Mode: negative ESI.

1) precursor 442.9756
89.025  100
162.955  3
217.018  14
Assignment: Tentative formulas, best first: C18H13Cl2O7S-, score 0.11. Elutes at 4.0 min.

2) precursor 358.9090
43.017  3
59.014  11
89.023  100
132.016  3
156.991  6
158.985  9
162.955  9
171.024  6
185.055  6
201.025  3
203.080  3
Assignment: Fragments with one fitting formula: 89.023 C3H5O3-, 59.014 C2H3O2-. Possible markers: 89.023 (lactate). Elutes at 4.0 min.

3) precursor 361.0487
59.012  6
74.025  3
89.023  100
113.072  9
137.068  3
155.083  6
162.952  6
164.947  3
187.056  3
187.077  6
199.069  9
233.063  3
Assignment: Fragments with one fitting formula: 113.072 C5H9N2O-, 89.023 C3H5O3-. Possible markers: 89.023 (lactate). Elutes at 4.0 min.

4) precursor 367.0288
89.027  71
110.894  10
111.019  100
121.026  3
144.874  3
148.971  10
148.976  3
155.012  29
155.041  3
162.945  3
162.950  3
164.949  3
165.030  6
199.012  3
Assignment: Tentative formulas, best first: C9H12N4O10P-, score 0.35. Elutes at 3.9 min.

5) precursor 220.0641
59.011  5
84.046  11 [C4H6NO- loss of C4H8O3S]
89.003  42
89.026  16
90.030  11
91.020  100 [C3H7OS- loss of C5H7NO3]
Assignment: C8H14NO4S-; most likely C8H15NO4S as [M-H]-. No structure assigned. A better scan would help confirm this. (p = 0.76). Elutes at 4.0 min.

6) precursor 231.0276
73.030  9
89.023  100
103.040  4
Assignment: Tentative formulas, best first: C5H12O8P-, score 0.55; C12H7O5-, score 0.20; C6H8N4O4P-, score 0.09. Top candidate: [M-H]- of C5H13O8P. Assuming C5H12O8P-: fragments: 103.040 C4H7O3-, 89.023 C3H5O3-, 73.030 C3H5O2-. Elutes at 4.0 min.

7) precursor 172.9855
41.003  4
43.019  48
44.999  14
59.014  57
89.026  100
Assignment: Fragments with one fitting formula: 59.014 C2H3O2-. Elutes at 4.0 min.

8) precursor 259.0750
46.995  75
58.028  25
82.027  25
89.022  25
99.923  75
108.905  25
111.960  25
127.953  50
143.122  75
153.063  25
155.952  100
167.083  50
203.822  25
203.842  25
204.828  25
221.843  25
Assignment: [M-H]- of C10H16N2O4S; a weak lead is PyroGlu-Met, CSCCC(NC(=O)C1CCC(=O)N1)C(=O)O or something close to it. Some main peaks are unassigned, so the spectrum may be mixed. Elutes at 3.9 min.

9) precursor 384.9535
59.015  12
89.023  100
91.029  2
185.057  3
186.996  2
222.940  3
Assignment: Fragments with one fitting formula: 89.023 C3H5O3-, 59.015 C2H3O2-. Possible markers: 89.023 (lactate). Elutes at 4.0 min.

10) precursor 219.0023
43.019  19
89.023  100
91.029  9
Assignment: Unknown. Elutes at 3.9 min.

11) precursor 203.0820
59.014  100 [C2H3O2- loss of C9H8N2]
72.011  3
74.025  8 [C2H4NO2- loss of C9H7N]
116.051  75 [C8H6N- loss of C3H5NO2]
130.073  3
142.069  19
159.095  3
Assignment: Composition C11H11N2O2-; not identified further. A better scan would help confirm this. (p = 0.98). Elutes at 4.1 min.

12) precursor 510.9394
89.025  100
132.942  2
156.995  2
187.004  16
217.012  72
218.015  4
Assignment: Tentative formulas, best first: C16H12ClO13S2-, score 0.16. Elutes at 4.0 min.

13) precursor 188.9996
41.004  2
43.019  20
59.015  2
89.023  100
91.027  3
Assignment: Tentative formulas, best first: C3H10O5PS-, score 0.14. Fragments with one fitting formula: 89.023 C3H5O3-, 43.019 C2H3O-. Possible markers: 89.023 (lactate). Elutes at 4.0 min.

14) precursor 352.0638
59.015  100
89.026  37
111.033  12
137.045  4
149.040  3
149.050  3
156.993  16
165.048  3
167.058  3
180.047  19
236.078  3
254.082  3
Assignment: Tentative formulas, best first: C11H18N3O6S2-, score 0.12. Fragments with one fitting formula: 59.015 C2H3O2-. Elutes at 4.0 min.

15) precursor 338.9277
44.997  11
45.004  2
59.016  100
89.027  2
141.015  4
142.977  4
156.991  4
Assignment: Reads as salt cluster ion (C5H10O10PK2-). A better scan would help confirm this. (p = 0.82). Elutes at 4.0 min.

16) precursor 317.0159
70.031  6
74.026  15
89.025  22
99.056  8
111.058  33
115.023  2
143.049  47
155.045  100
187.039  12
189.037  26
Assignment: Tentative formulas, best first: C12H8ClF2N2O4-, score 0.35. Fragments with one fitting formula: 74.026 C2H4NO2-, 70.031 C3H4NO-. Possible markers: 74.026 (glycinate). Elutes at 3.9 min.

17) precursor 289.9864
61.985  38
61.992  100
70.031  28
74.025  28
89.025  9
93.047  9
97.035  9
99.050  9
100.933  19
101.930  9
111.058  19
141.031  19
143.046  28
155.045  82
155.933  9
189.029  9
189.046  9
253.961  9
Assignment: Fragments with one fitting formula: 74.025 C2H4NO2-, 70.031 C3H4NO-. Possible markers: 74.025 (glycinate). Elutes at 3.9 min.

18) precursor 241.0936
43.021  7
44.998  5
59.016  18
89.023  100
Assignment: Tentative formulas, best first: C8H17O8-, score 0.35; C9H13N4O4-, score 0.08. Fragments with one fitting formula: 89.023 C3H5O3-. Possible markers: 89.023 (lactate). Elutes at 4.0 min.

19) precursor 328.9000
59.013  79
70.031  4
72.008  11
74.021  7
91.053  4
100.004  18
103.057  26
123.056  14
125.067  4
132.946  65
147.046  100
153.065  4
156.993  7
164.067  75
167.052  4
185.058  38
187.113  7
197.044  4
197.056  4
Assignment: Reads as salt cluster ion (C4H9O8ClPK2-). A better scan would help confirm this. (p = 0.87). Elutes at 4.1 min.

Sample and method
Organism: Homo sapiens
Acquired on: ABI Sciex 6600 TripleTOF
Preparation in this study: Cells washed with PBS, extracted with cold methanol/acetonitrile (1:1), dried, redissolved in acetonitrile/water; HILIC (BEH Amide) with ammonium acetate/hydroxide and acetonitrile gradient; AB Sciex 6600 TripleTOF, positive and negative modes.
Genotype: circLARP2 knockout
Material: Cultured cells
Strain: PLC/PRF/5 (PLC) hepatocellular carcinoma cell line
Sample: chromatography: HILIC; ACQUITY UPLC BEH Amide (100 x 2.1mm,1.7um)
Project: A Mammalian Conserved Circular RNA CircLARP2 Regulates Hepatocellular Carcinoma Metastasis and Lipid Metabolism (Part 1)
